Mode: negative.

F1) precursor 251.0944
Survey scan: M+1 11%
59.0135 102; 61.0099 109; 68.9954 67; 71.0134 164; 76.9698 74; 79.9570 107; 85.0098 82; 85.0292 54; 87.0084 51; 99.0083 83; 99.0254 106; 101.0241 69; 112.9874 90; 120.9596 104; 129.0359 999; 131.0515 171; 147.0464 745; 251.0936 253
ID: Low-mass fragments fit 101.0241 C4H5O3-, 87.0084 C3H3O3-, 85.0292 C4H5O2-, 71.0134 C3H3O2-, 59.0135 C2H3O2-. Retention 240 s. Collision energy 35.

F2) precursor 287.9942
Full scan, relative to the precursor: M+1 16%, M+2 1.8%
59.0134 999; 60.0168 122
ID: Candidate ion formulas, none certain: C8H8N3O5P2- (65% of fragment height). Low-mass fragments fit 59.0134 C2H3O2-. Retention 241 s. Collision energy 35.

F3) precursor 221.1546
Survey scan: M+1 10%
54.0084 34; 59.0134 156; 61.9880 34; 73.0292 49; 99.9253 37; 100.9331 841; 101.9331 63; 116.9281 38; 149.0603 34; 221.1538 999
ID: C14H21O2-; most likely C14H22O2 as [M-H]-. No structure assigned. Retention 241 s. Collision energy 35.

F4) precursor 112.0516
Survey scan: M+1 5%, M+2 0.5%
40.0063 53; 41.0141 999; 41.9981 168 "CNO- cyanate"; 68.0012 86; 112.0511 698 "precursor"
ID: [M-H]- of C4H7N3O, probably Creatinine, CN1CC(=O)NC1=N. Likely class: Carboxylic acids and derivatives. Retention 241 s. Collision energy 35.
Structure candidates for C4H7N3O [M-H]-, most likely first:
- Creatinine, CN1CC(=O)NC1=N 0.75
- 2-amino-N-cyanopropanamide, CC(N)C(=O)NC#N 0.04
- something else 0.21

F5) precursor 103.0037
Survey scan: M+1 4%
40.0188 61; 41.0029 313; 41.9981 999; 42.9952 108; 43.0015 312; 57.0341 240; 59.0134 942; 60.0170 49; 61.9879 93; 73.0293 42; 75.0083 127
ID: C3H3O4-; most likely C3H4O4 as [M-H]-. No structure assigned. Much of the strong signal is not assigned to this ion. Retention 242 s. Collision energy 35.

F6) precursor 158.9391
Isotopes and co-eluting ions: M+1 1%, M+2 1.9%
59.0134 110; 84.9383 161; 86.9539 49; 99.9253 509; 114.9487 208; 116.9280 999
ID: Reads as inorganic or metal-containing ion. Retention 242 s. Collision energy 35.

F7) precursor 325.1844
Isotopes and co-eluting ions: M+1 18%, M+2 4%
59.0134 46 "C2H3O2-"; 82.0294 52; 110.0242 170; 111.0195 73; 183.0114 999 "C8H7O3S-"; 184.0191 206 "C8H8O3S-•"; 197.0270 111 "C9H9O3S-"; 198.0348 42; 243.0613 59; 325.1833 887 "precursor"
ID: Tentatively 4-dodecan-6-ylbenzenesulfonic acid, CCCCCCC(CCCCC)c1ccc(S(=O)(=O)O)cc1 or a related isomer (C18H30O3S, [M-H]-). Likely class: Benzene and substituted derivatives. Retention 242 s. Collision energy 35.
Structure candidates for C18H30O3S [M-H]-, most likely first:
- 4-dodecan-3-ylbenzenesulfonic acid, CCCCCCCCCC(CC)c1ccc(S(=O)(=O)O)cc1 0.30
- 4-dodecan-2-ylbenzenesulfonic acid, CCCCCCCCCCC(C)c1ccc(S(=O)(=O)O)cc1 0.09
- 4-dodecan-6-ylbenzenesulfonic acid, CCCCCCC(CCCCC)c1ccc(S(=O)(=O)O)cc1 0.03
- 4-(4,6,8-trimethylnonan-3-yl)benzenesulfonic acid, CCC(c1ccc(S(=O)(=O)O)cc1)C(C)CC(C)CC(C)C 0.03
- something else 0.55

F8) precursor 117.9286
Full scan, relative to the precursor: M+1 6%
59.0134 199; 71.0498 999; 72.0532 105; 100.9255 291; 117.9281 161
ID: No annotation. Retention 242 s. Collision energy 35.

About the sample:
Organism or sample type: Homo sapiens
MS platform: Thermo Orbitrap Fusion Lumos Tribrid
Preparation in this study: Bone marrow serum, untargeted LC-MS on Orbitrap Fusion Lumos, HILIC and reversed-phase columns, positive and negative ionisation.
Sample: time: day 28 after CAR T infusion; clinical group: leukemia, long-term responder to CD19 CAR T therapy; treatment: CD19 CAR T cell therapy; material: bone marrow serum; method: HILIC negative
Title: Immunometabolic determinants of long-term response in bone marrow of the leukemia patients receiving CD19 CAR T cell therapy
